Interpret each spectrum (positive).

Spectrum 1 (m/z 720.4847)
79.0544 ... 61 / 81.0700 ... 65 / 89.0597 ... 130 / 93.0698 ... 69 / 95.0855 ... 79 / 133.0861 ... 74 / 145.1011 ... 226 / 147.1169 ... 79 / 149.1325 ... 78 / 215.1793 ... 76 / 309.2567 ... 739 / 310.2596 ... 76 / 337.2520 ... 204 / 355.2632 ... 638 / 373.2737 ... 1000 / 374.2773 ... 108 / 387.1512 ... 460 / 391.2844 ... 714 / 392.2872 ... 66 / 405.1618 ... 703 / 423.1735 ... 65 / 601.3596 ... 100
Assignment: By mass alone: 149.1325 C11H17+, 147.1169 C11H15+, 145.1011 C11H13+, 95.0855 C7H11+, 93.0698 C7H9+, 89.0597 C4H9O2+, 81.0700 C6H9+, 79.0544 C6H7+. Formula: undetermined. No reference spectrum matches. Retention time: 5.4 min.

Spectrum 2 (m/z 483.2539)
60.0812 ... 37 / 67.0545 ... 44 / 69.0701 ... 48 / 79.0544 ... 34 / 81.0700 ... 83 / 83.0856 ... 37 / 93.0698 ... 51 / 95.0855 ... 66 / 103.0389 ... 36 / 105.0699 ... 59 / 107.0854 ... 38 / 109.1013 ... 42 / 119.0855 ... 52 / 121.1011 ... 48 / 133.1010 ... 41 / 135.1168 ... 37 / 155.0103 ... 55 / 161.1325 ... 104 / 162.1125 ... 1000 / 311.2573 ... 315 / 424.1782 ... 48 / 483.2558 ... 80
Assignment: By mass alone: 162.1125 C7H16NO3+, 161.1325 C12H17+, 119.0855 C9H11+, 105.0699 C8H9+, 95.0855 C7H11+, 93.0698 C7H9+, 81.0700 C6H9+. Tentative formulas, best first: C20H39N2O11+, score 0.44. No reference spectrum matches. Retention time: 5.4 min.

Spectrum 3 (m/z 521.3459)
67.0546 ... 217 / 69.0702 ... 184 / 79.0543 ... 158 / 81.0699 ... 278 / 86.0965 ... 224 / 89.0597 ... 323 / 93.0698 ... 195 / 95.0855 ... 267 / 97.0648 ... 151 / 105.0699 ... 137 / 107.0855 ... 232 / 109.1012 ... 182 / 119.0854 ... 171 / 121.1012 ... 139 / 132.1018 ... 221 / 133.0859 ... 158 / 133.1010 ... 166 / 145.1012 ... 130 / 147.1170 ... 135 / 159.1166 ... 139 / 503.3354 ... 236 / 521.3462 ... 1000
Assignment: Mass differences fit H2O to 503.3354. By mass alone: 159.1166 C12H15+, 147.1170 C11H15+, 145.1012 C11H13+, 121.1012 C9H13+, 119.0854 C9H11+, 109.1012 C8H13+, 107.0855 C8H11+, 105.0699 C8H9+, 97.0648 C6H9O+, 95.0855 C7H11+, 93.0698 C7H9+, 89.0597 C4H9O2+, 86.0965 C5H12N+, 81.0699 C6H9+, 79.0543 C6H7+, 69.0702 C5H9+, 67.0546 C5H7+. Possible markers: 89.0597 (polyethylene glycol unit), 86.0965 (leucine or isoleucine immonium). Formula: undetermined. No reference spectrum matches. Retention time: 5.4 min.

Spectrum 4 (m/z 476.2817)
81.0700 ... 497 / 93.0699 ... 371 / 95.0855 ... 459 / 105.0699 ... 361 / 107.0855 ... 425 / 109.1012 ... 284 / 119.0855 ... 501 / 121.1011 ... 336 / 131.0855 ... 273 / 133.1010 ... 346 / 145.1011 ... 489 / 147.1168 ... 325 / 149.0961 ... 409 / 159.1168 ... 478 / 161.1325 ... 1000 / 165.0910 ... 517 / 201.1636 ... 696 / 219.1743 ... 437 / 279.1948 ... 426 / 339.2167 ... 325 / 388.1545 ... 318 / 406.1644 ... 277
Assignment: By mass alone: 161.1325 C12H17+, 159.1168 C12H15+, 149.0961 C10H13O+, 147.1168 C11H15+, 145.1011 C11H13+, 131.0855 C10H11+, 121.1011 C9H13+, 119.0855 C9H11+, 109.1012 C8H13+, 107.0855 C8H11+, 105.0699 C8H9+, 95.0855 C7H11+, 93.0699 C7H9+, 81.0700 C6H9+. Formula: undetermined. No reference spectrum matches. Retention time: 5.5 min.

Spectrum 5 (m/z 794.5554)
145.1010 ... 37 / 147.1167 ... 88 C11H15+ / 165.1277 ... 26 / 307.2411 ... 40 / 325.2520 ... 444 C23H33O+ / 326.2555 ... 44 / 335.2367 ... 48 C24H31O+ / 353.2476 ... 123 C24H33O2+ / 371.2581 ... 1000 C24H35O3+ / 372.2612 ... 95 / 389.2686 ... 647 C24H37O4+ / 390.2719 ... 70 / 406.2950 ... 96 C24H40NO4+
Assignment: Likely formula C24H36O4 ([2M+NH4]+, ion C48H76NO8+). Another ion of the same compound would help confirm this. (p = 0.90). Retention time: 5.5 min.

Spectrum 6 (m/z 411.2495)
69.0700 ... 6 / 79.0544 ... 26 C6H7+ / 81.0700 ... 18 C6H9+ / 83.0103 ... 8 C2H4NaO2+ / 83.0855 ... 7 C6H11+ / 93.0698 ... 60 C7H9+ / 95.0854 ... 10 C7H11+ / 107.0855 ... 89 C8H11+ / 108.0887 ... 6 / 121.1011 ... 34 C9H13+ / 149.1325 ... 170 C11H17+ / 150.1357 ... 11 / 167.1428 ... 6 / 231.1353 ... 7 / 290.1802 ... 6 / 291.1557 ... 32 C15H24NaO4+ / 350.2008 ... 12 / 351.1774 ... 136 / 352.1817 ... 14 / 411.2498 ... 1000 C24H36NaO4+ precursor
Assignment: Tentative composition C24H36NaO4+. (p = 0.51). Retention time: 5.5 min.

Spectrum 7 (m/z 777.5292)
107.0853 ... 20 / 133.1011 ... 28 / 145.1010 ... 110 C11H13+ / 147.1167 ... 290 C11H15+ / 159.1168 ... 32 / 161.1323 ... 45 C12H17+ / 165.1273 ... 45 C11H17O+ / 197.1324 ... 26 / 199.1479 ... 36 / 211.1478 ... 33 / 213.1634 ... 37 / 229.1585 ... 20 / 243.1375 ... 22 / 307.2408 ... 73 C23H31+ / 325.2520 ... 717 C23H33O+ / 326.2552 ... 59 / 335.2365 ... 87 C24H31O+ / 353.2474 ... 199 C24H33O2+ / 371.2580 ... 1000 C24H35O3+ / 372.2613 ... 104 / 389.2684 ... 103 C24H37O4+
Assignment: Tentative composition C48H73O8+. (p = 0.90). Retention time: 5.5 min.

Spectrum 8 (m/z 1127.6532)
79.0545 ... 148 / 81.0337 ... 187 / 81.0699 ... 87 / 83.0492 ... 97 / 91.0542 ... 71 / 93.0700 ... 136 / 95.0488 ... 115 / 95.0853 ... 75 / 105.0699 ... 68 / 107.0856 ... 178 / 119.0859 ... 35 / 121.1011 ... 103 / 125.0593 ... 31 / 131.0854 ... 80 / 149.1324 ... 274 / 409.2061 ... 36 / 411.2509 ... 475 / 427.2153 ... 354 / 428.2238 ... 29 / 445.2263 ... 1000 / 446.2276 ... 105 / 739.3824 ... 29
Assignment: By mass alone: 149.1324 C11H17+, 131.0854 C10H11+, 121.1011 C9H13+, 107.0856 C8H11+, 105.0699 C8H9+, 95.0853 C7H11+, 93.0700 C7H9+, 91.0542 C7H7+, 83.0492 C5H7O+, 81.0699 C6H9+, 81.0337 C5H5O+, 79.0545 C6H7+. Formula: undetermined. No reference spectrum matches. Retention time: 5.5 min.

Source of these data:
Species: Homo sapiens
Acquired on: Q Exactive
Study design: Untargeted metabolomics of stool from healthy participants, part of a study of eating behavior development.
Material: stool
Method: C18 RP-UHPLC, Q Exactive, positive mode
Clinical group: healthy
Extract: ethanol-water (9:1)
Dataset: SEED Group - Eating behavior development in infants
Keywords: Metabolomics
Accession: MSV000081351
